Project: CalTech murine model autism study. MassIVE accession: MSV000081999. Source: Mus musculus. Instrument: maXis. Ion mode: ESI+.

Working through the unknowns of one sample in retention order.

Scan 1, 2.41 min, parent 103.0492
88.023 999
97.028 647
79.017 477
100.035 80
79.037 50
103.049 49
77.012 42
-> Ion formula probably C3H7N2O2+. This scan alone may not settle the call. Some main peaks are unassigned, so the spectrum may be mixed.

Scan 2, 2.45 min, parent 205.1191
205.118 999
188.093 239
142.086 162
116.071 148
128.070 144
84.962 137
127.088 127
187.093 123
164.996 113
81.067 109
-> The ion is C8H17N2O4+. This scan alone may not settle the call.

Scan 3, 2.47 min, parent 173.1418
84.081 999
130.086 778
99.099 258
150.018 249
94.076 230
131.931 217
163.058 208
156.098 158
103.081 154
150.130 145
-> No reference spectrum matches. Formula: undetermined.

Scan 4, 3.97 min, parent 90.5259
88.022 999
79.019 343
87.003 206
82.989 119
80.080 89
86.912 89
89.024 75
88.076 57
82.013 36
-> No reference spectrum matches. Formula: undetermined.

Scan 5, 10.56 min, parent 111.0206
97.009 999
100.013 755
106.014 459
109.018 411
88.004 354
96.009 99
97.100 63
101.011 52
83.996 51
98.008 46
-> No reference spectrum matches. Formula: undetermined.

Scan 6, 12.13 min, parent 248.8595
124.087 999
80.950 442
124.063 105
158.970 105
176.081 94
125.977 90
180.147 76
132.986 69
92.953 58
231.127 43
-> Likely inorganic or metal-containing ion. This scan alone may not settle the call.

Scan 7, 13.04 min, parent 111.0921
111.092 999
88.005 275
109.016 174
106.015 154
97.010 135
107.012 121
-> Ion formula probably C6H11N2+.

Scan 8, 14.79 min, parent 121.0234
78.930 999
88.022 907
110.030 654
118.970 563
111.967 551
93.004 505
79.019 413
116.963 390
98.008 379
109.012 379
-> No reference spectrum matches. Formula: undetermined.

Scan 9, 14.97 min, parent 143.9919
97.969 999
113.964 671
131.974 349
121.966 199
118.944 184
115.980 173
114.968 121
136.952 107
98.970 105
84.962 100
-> Likely inorganic or metal-containing ion.
